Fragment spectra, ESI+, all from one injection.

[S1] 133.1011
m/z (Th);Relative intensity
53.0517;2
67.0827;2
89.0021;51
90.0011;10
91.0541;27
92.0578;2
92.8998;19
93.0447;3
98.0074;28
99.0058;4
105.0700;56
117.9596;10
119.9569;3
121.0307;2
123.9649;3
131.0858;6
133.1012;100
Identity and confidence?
The ion is C10H13+. Elutes at 486 s.

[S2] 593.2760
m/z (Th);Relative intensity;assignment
113.0278;4;
400.7252;4;
460.2244;5;C27H30N3O4+
465.7176;5;
533.2555;23;C33H33N4O3+ (loss of C2H4O2)
593.2758;100;C35H37N4O5+ precursor
Which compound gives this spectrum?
Best ion formula, uncertain: C35H37N4O5+. Estimated probability 0.66. Elutes at 488 s.

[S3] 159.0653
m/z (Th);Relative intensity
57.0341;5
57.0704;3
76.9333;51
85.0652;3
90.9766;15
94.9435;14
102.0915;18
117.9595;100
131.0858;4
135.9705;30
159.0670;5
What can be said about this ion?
Reads as inorganic or metal-containing ion. This scan alone may not settle the call. Estimated probability 0.78. Elutes at 491 s.

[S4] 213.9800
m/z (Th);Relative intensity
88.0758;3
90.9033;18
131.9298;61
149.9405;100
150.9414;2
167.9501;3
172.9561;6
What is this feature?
Reads as inorganic or metal-containing ion. Estimated probability 0.80. Elutes at 492 s.

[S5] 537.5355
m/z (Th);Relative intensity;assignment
73.0470;6;
81.0700;5;C6H9+
84.0550;4;
91.0572;9;
126.0419;5;
142.0264;5;
281.2946;35;C18H37N2+
282.2786;100;C18H36NO+
285.0082;7;
293.1235;6;
299.3046;19;C18H39N2O+
320.6982;5;
355.0705;6;
490.0627;6;
Identity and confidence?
Likely N-[2-(hexadecanoylamino)ethyl]hexadecanamide, CCCCCCCCCCCCCCCC(=O)NCCNC(=O)CCCCCCCCCCCCCCC or a close isomer (C34H68N2O2, [M+H]+). Class: Fatty Acyls. Estimated probability 0.70. Elutes at 494 s.
Chance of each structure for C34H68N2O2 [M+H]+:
  N-[2-(hexadecanoylamino)ethyl]hexadecanamide, CCCCCCCCCCCCCCCC(=O)NCCNC(=O)CCCCCCCCCCCCCCC (70%)
  2-hexyl-N-[2-(2-hexyldecanoylamino)ethyl]decanamide, CCCCCCCCC(CCCCCC)C(=O)NCCNC(=O)C(CCCCCC)CCCCCCCC (4%)
  none of these (26%)

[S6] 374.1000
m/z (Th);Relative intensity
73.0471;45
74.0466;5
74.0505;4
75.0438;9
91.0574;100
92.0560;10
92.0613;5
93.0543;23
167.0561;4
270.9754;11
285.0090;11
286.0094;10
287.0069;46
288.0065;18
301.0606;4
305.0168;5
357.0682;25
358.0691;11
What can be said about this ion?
Small ions: 93.0543 C3H9O3+, 75.0438 C3H7O2+. Formula: undetermined. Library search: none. Elutes at 494 s.

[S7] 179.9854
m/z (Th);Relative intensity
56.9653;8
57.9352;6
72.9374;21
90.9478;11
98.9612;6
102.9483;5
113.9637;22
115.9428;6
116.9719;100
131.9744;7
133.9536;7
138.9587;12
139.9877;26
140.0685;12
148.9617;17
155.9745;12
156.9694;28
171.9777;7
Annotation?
Reads as iron adduct ion (FeC5H6N3O+). Estimated probability 0.97. Elutes at 494 s.

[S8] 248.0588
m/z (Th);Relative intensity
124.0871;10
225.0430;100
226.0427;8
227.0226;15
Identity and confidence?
Reads as siloxane background ion. Estimated probability 0.95. Elutes at 495 s.

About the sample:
Sample origin: Mus musculus
Instrument: Q Exactive
Study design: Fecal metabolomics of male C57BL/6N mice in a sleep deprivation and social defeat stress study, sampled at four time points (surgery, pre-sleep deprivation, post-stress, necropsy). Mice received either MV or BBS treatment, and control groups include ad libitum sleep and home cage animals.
Sample metadata: method: C18 reverse phase, positive mode, Q Exactive; material: stool; strain: C57BL/6N; time: pre sleep deprivation; extract: methanol-water (1:1); latitude and longitude as deposited: 42.06 N, 87.67 W; treatment: BBS (control); sleep: ad libitum
Dataset: ONR Primary - Stool
